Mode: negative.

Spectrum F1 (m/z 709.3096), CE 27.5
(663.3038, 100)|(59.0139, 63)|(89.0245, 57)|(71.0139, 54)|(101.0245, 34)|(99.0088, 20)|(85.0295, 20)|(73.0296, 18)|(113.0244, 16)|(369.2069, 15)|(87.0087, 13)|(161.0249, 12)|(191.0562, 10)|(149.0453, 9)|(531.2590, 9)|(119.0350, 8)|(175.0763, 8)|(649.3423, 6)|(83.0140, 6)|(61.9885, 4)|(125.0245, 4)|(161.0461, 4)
Losses from the precursor: CH2O2 to 663.3038. Small ions: 119.0350 C4H7O4-, 113.0244 C5H5O3-, 101.0245 C4H5O3-, 99.0088 C4H3O3-, 89.0245 C3H5O3-, 87.0087 C3H3O3-, 85.0295 C4H5O2-, 83.0140 C4H3O2-, 73.0296 C3H5O2-, 71.0139 C3H3O2-, 59.0139 C2H3O2-. Often a marker: 113.0244 (hexuronic acid or hexose fragment), 89.0245 (lactate); isomers are possible. Formula candidates: C35H49O15-, score 0.48. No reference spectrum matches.

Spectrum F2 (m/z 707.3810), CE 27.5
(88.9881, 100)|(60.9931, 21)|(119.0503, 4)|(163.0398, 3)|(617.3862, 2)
Formula candidates: C41H55O10-, score 0.41. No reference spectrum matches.

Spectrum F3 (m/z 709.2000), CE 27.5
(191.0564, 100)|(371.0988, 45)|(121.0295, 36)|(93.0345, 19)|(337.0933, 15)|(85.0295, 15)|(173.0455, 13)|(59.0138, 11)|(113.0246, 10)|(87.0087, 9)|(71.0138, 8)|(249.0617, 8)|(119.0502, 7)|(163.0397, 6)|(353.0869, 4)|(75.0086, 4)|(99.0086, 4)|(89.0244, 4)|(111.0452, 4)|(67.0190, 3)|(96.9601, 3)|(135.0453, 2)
Formula candidates: C32H37O18-, score 0.54. Top candidate: [M-H]- of C32H38O18. If C32H37O18-: main product ions: 371.0988 C16H19O10-, 353.0869 C16H17O9-, 337.0933 C16H17O8-, 249.0617 C9H13O8-, 191.0564 C7H11O6-, 173.0455 C7H9O5-, 163.0397 C9H7O3-, 121.0295 C7H5O2-, 119.0502 C8H7O-, 113.0246 C5H5O3-, 99.0086 C4H3O3-, 93.0345 C6H5O-, 87.0087 C3H3O3-, 85.0295 C4H5O2-, 75.0086 C2H3O3-, 71.0138 C3H3O2-, 59.0138 C2H3O2-. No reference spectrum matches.

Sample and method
Source given for the study: Crataegus pinnatifida
Instrument: Q Exactive
Project: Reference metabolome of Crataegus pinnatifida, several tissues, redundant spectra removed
